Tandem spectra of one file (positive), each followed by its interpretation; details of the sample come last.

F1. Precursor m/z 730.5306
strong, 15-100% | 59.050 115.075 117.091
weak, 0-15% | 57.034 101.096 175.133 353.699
Ion formula probably C36H76NO13+. Retention time: 5.1 min.
Candidates for C36H72O13 [M+NH4]+, with the chance of each: CC(O)COC(C)COC(C)COC(C)COC(C)COC(C)COC(C)COC(C)COC(C)COC(C)COC(C)COCC1CO1 (in silico) 12%; not listed 88%
Annotated peaks: 175.133 = C9H19O3+; 117.091 = C6H13O2+; 115.075 = C6H11O2+; 101.096 = C6H13O+; 59.050 = C3H7O+; 57.034 = C3H5O+

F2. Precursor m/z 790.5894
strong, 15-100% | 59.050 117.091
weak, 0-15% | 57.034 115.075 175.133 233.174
[M+NH4]+ of C39H80O14, probably CC(O)COC(C)COC(C)COC(C)COC(C)COC(C)COC(C)COC(C)COC(C)COC(C)COC(C)COC(C)COC(C)CO. Likely class: Organooxygen compounds. Retention time: 5.1 min.
Candidates for C39H80O14 [M+NH4]+, with the chance of each: CC(O)COC(C)COC(C)COC(C)COC(C)COC(C)COC(C)COC(C)COC(C)COC(C)COC(C)COC(C)COC(C)CO 77%; not listed 23%
Annotated peaks: 233.174 = C12H25O4+; 175.133 = C9H19O3+; 117.091 = C6H13O2+; 115.075 = C6H11O2+; 59.050 = C3H7O+; 57.034 = C3H5O+

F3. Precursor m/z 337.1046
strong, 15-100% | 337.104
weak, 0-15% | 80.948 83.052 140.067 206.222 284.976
Ion formula probably C18H18NaO5+. This scan alone may not settle the call. Retention time: 5.0 min.

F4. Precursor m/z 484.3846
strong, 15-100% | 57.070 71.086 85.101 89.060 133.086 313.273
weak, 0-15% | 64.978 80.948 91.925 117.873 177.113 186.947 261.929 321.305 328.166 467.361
Tentatively CCCCCCCCCCOCCOCCOCCOCCOCCOCCOCCO or a related isomer (C24H50O8, [M+NH4]+). Retention time: 5.1 min.
Candidates for C24H50O8 [M+NH4]+, with the chance of each: CCCCCCCCCCOCCOCCOCCOCCOCCOCCOCCO 66%; CC(C)CCCCCCCOCCOCCOCCOCCOCCOCCOCCO 3%; not listed 31%
Annotated peaks: 177.113 = C8H17O4+; 133.086 = C6H13O3+; 89.060 = C4H9O2+; 85.101 = C6H13+; 71.086 = C5H11+; 57.070 = C4H9+

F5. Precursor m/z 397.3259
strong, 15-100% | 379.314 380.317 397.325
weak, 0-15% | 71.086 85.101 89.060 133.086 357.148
Losses from the precursor: H2O to 379.314. No formula scored well. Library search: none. Retention time: 5.1 min.

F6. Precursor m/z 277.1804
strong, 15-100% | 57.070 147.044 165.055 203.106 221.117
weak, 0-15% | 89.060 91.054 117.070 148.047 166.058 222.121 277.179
[M+H]+ of C17H24O3, probably 3,5-Di-tert-butyl-4-hydroxycinnamic acid, (E)-, CC(C)(C)c1cc(C=CC(=O)O)cc(C(C)(C)C)c1O. Retention time: 5.0 min.
Candidates for C17H24O3 [M+H]+, with the chance of each: 3,5-Di-tert-butyl-4-hydroxycinnamic acid, (E)-, CC(C)(C)c1cc(C=CC(=O)O)cc(C(C)(C)C)c1O 71%; 6,8-ditert-butyl-2-hydroxy-2,3-dihydrochromen-4-one, CC(C)(C)c1cc2c(c(C(C)(C)C)c1)OC(O)CC2=O 4%; not listed 25%
Annotated peaks: 277.179 = precursor; 221.117 = C13H17O3+ (*c1cc(C=CC(=O)O)cc(C(C)(C)C)c1O); 203.106 = C13H15O2+ (C4H10O lost); 165.055 = C9H9O3+; 147.044 = C9H7O2+ coumaroyl acylium; 57.070 = C4H9+ (*C(C)(C)C)

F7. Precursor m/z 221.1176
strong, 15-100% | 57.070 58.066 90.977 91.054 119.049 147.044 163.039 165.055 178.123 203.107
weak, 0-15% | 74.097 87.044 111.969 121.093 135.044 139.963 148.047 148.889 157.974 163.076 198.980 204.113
Likely formula C13H16O3 ([M+H]+, ion C13H17O3+). Likely class: Cinnamic acids and derivatives. Retention time: 5.1 min.
Candidates for C13H16O3 [M+H]+, with the chance of each: 3-(4-butoxyphenyl)prop-2-enoic acid, CCCCOc1ccc(C=CC(=O)O)cc1 9%; 3-[4-(2-methylpropoxy)phenyl]prop-2-enoic acid, CC(C)COc1ccc(C=CC(=O)O)cc1 7%; 3-(3-tert-butyl-4-hydroxyphenyl)prop-2-enoic acid, CC(C)(C)c1cc(C=CC(=O)O)ccc1O 3%; not listed 81%
Annotated peaks: 203.107 = C13H15O2+ (H2O lost); 165.055 = C9H9O3+ (C4H8 lost); 163.076 = C10H11O2+ (C3H6O lost); 163.039 = C9H7O3+ (C4H10 lost); 147.044 = C9H7O2+ (C4H10O lost); 135.044 = C8H7O2+ (C5H10O lost); 119.049 = C8H7O+; 91.054 = C7H7+; 87.044 = C4H7O2+; 57.070 = C4H9+

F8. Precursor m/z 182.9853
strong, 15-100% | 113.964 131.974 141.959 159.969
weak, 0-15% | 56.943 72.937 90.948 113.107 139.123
Likely inorganic or metal-containing ion. Retention time: 5.0 min.

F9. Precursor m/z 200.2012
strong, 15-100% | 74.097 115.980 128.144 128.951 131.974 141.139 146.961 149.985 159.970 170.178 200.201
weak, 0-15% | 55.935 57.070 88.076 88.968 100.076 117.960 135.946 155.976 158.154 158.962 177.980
Likely formula C12H25NO ([M+H]+, ion C12H26NO+). Retention time: 5.1 min.

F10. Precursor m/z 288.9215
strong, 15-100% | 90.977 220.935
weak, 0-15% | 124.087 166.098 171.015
Likely inorganic or metal-containing ion. Retention time: 5.0 min.

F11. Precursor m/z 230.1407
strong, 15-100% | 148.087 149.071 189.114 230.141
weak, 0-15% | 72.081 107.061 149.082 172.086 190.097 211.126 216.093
Ion formula probably C12H16N5+. Retention time: 5.0 min.
Annotated peaks: 230.141 = precursor; 189.114 = C10H13N4+ (C2H3N lost); 172.086 = C10H10N3+ (C2H6N2 lost); 149.082 = C7H9N4+ (C5H7N lost); 148.087 = C8H10N3+ (C4H6N2 lost); 107.061 = C6H7N2+; 72.081 = C4H10N+

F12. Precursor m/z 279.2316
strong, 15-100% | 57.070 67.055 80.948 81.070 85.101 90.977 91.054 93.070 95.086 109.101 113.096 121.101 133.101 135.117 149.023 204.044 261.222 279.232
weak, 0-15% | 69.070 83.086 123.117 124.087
Ion formula probably C18H31O2+. Possibly formed in the source. Retention time: 5.0 min.
Annotated peaks: 279.232 = precursor; 261.222 = C18H29O+ (H2O lost); 135.117 = C10H15+; 133.101 = C10H13+; 123.117 = C9H15+; 121.101 = C9H13+; 113.096 = C7H13O+; 109.101 = C8H13+; 95.086 = C7H11+; 93.070 = C7H9+; 91.054 = C7H7+; 85.101 = C6H13+; 83.086 = C6H11+; 81.070 = C6H9+; 69.070 = C5H9+; 67.055 = C5H7+; 57.070 = C4H9+

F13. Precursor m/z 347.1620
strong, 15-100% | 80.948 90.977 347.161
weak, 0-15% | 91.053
Ion formula probably C18H28KO4+. This ion alone may not settle the call. Retention time: 5.0 min.

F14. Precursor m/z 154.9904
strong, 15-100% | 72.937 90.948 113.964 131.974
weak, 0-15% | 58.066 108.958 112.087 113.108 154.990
Likely inorganic or metal-containing ion. Retention time: 5.1 min.

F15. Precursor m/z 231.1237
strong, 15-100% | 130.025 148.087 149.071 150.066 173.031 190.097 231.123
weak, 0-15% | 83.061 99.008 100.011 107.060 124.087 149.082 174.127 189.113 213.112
The ion is C12H15N4O+. This scan alone may not settle the call. Retention time: 5.1 min.
Annotated peaks: 231.123 = precursor; 213.112 = C12H13N4+ (H2O lost); 190.097 = C10H12N3O+ (C2H3N lost); 189.113 = C10H13N4+ (C2H2O lost); 150.066 = C7H8N3O+ (C5H7N lost); 149.082 = C7H9N4+ (C5H6O lost); 149.071 = C8H9N2O+ (C4H6N2 lost); 148.087 = C8H10N3+ (C4H5NO lost); 124.087 = C6H10N3+; 107.060 = C6H7N2+; 83.061 = C4H7N2+

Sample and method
Acquired on: Q Exactive
Study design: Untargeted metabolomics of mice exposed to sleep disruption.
Run type: blank
Method: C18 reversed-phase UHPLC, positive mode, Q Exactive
Data set: ONR MouseStudy
Repository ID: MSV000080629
